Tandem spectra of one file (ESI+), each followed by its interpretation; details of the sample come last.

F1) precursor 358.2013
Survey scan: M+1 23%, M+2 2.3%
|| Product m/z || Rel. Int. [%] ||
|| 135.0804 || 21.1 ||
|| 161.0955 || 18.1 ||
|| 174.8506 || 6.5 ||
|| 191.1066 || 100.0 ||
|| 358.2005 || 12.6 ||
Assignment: Likely Bisphenol A diglycidyl ether, CC(C)(c1ccc(OCC2CO2)cc1)c1ccc(OCC2CO2)cc1 (C21H24O4, [M+NH4]+). Likely class: Benzene and substituted derivatives. RT 1.5 min. Energy setting: 30.
Fragment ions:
- m/z 135.0804 C9H11O+
- m/z 191.1066 C12H15O2+ (*C(C)(C)c1ccc(OCC2CO2)cc1)
- m/z 358.2005 precursor
Chance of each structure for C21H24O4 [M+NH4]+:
- 0.90 Bisphenol A diglycidyl ether, CC(C)(c1ccc(OCC2CO2)cc1)c1ccc(OCC2CO2)cc1
- 0.10 none of these

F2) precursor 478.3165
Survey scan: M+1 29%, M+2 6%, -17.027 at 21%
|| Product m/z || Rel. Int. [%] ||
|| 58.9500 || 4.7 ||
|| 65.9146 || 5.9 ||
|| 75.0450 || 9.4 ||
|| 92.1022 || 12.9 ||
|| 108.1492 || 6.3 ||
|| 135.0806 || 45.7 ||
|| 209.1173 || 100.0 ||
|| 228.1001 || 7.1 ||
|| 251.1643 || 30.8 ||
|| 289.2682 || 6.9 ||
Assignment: [M+NH4]+ of C27H40O6; best candidate, uncertain: CC(C)OCC(O)COc1ccc(C(C)(C)c2ccc(OCC(O)COC(C)C)cc2)cc1. Likely class: Benzene and substituted derivatives. RT 1.5 min. Energy setting: 30.
Fragment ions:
- m/z 75.0450 C3H7O2+
- m/z 135.0806 C9H11O+
- m/z 209.1173 C12H17O3+
- m/z 251.1643 C15H23O3+
Chance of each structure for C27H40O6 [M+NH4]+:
- 0.59 CC(C)OCC(O)COc1ccc(C(C)(C)c2ccc(OCC(O)COC(C)C)cc2)cc1
- 0.41 none of these

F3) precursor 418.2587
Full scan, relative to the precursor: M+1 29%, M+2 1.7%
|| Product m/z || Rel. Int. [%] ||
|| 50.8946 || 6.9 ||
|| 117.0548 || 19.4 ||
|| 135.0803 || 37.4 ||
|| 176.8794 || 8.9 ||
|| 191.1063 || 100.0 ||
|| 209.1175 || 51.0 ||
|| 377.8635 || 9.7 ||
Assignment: Best ion formula, uncertain: C24H36NO5+. Another ion of the same compound would help confirm this. RT 1.5 min. Energy setting: 30.
Fragment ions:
- m/z 117.0548 C5H9O3+
- m/z 135.0803 C9H11O+
- m/z 209.1175 C12H17O3+

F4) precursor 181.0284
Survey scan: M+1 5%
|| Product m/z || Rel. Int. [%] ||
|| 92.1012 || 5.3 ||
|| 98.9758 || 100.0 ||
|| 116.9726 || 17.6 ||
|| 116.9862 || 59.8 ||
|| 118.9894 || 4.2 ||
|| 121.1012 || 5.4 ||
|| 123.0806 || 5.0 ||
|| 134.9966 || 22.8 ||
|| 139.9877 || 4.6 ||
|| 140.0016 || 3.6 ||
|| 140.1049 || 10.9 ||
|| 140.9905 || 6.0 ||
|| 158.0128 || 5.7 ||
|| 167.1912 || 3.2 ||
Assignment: Reads as inorganic or metal-containing ion. RT 1.5 min. Energy setting: 30.

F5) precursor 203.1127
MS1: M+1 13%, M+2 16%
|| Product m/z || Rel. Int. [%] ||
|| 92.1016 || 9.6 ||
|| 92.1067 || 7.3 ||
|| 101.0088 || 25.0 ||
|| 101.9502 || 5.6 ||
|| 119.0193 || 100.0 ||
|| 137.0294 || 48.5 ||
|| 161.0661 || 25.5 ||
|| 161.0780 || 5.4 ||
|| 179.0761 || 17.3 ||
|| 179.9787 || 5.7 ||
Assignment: Probably not a sample metabolite as such: magnesium adduct ion, MgC8H19O4+. RT 1.5 min. Energy setting: 30.

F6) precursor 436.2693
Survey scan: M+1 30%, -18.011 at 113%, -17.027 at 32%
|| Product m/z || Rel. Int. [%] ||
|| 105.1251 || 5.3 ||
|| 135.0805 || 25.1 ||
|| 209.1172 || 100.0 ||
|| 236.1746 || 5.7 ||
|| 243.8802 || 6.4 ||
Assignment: Best ion formula, uncertain: C24H38NO6+. RT 1.5 min. Energy setting: 30.
Fragment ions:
- m/z 135.0805 C9H11O+
- m/z 209.1172 C12H17O3+

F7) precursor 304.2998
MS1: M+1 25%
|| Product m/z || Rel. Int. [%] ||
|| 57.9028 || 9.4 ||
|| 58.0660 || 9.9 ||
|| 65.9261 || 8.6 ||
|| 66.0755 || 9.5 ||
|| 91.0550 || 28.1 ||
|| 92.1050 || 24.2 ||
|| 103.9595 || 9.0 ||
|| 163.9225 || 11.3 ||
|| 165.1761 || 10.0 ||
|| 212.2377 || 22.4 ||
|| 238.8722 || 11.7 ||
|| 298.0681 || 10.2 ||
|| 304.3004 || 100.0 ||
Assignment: Tentatively Benzododecinium, CCCCCCCCCCCC[N+](C)(C)Cc1ccccc1 or a related isomer (C21H38N, [M]+). RT 1.5 min. Energy setting: 30.

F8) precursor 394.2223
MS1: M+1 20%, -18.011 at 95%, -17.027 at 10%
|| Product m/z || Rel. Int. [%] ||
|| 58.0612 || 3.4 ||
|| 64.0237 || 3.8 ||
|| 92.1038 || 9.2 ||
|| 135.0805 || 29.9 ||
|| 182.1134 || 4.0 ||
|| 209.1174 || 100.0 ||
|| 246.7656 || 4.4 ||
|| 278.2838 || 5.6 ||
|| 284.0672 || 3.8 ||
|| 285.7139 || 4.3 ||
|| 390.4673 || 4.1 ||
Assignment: Likely Bisphenol A bis(2,3-dihydroxypropyl) ether, CC(C)(c1ccc(OCC(O)CO)cc1)c1ccc(OCC(O)CO)cc1 (C21H28O6, [M+NH4]+). Likely class: Benzene and substituted derivatives. A better scan would help confirm this. RT 1.6 min. Energy setting: 30.
Fragment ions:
- m/z 135.0805 C9H11O+
- m/z 209.1174 C12H17O3+ (*C(C)(C)c1ccc(OCC(O)CO)cc1)
Chance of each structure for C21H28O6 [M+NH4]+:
- 0.90 Bisphenol A bis(2,3-dihydroxypropyl) ether, CC(C)(c1ccc(OCC(O)CO)cc1)c1ccc(OCC(O)CO)cc1
- 0.10 none of these

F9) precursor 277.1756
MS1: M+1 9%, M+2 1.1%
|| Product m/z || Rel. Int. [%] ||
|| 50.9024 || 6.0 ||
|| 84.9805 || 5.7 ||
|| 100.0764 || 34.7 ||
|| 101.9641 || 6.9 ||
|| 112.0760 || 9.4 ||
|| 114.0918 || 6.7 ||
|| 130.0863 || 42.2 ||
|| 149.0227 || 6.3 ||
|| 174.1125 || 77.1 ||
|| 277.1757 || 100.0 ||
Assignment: Best ion formula, uncertain: C12H25N2O5+. RT 1.6 min. Energy setting: 30.
Fragment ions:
- m/z 100.0764 C5H10NO+
- m/z 112.0760 C6H10NO+
- m/z 114.0918 C6H12NO+
- m/z 130.0863 C6H12NO2+
- m/z 174.1125 C8H16NO3+
- m/z 277.1757 precursor

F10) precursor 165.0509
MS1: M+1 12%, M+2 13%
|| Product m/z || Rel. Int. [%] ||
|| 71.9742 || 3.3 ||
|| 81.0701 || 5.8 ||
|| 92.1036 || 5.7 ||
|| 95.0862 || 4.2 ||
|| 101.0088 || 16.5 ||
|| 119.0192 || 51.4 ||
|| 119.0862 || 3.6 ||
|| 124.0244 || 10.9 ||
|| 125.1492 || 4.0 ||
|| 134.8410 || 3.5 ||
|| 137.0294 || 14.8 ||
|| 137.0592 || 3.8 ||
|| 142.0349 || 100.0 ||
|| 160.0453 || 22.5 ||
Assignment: Probably not a sample metabolite as such: magnesium adduct ion, MgC6H9N2O2+. RT 1.6 min. Energy setting: 30.

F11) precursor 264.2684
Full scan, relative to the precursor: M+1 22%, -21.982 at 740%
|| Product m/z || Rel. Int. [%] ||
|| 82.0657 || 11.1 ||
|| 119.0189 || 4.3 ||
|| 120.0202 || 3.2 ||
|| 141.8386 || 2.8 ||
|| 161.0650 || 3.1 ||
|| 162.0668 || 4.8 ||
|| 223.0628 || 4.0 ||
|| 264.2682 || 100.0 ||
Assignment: Best ion formula, uncertain: C18H34N+. A better scan would help confirm this. RT 1.6 min. Energy setting: 30.

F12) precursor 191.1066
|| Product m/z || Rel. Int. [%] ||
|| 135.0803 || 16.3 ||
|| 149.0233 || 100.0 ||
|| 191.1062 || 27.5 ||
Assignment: Ion formula C12H15O2+; adduct and structure open. Another ion of the same compound would help confirm this. Much of the strong signal is not assigned to this ion. The spectrum may be mixed. RT 1.6 min. Energy setting: 30.

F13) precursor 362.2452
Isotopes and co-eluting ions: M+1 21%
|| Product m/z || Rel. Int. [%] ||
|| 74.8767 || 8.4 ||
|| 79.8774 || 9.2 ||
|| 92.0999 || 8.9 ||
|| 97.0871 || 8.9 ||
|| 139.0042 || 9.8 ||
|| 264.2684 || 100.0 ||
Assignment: Ion formula C18H37NO4P+; adduct and structure open. RT 1.6 min. Energy setting: 30.

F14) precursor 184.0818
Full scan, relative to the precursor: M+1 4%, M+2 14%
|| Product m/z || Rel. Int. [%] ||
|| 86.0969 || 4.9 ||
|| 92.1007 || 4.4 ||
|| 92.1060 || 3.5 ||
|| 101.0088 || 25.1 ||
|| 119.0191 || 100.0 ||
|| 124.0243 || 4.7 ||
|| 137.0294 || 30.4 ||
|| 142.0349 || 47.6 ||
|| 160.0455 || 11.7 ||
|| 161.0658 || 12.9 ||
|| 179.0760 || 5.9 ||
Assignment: Probably not a sample metabolite as such: magnesium adduct ion, MgC7H14NO3+. RT 1.6 min. Energy setting: 30.

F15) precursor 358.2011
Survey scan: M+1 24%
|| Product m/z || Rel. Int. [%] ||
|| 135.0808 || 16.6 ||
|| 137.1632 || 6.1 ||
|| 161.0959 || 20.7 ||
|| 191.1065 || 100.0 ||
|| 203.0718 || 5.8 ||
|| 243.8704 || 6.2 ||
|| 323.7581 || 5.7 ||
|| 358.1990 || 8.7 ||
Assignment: Likely Bisphenol A diglycidyl ether, CC(C)(c1ccc(OCC2CO2)cc1)c1ccc(OCC2CO2)cc1 (C21H24O4, [M+NH4]+). Likely class: Benzene and substituted derivatives. RT 1.6 min. Energy setting: 30.
Fragment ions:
- m/z 135.0808 C9H11O+
- m/z 161.0959 C11H13O+
- m/z 191.1065 C12H15O2+ (*C(C)(C)c1ccc(OCC2CO2)cc1)
- m/z 203.0718 C12H11O3+
- m/z 358.1990 precursor
Chance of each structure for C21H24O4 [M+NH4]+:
- 0.88 Bisphenol A diglycidyl ether, CC(C)(c1ccc(OCC2CO2)cc1)c1ccc(OCC2CO2)cc1
- 0.12 none of these

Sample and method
Organism: Homo sapiens
Acquired on: Thermo Q Exactive Orbitrap
Extract: MeOH:MeCN:H2O (5:3:2)
Material: cultured CD34+-derived reticulocytes
Method: lipidomics, positive mode
Study: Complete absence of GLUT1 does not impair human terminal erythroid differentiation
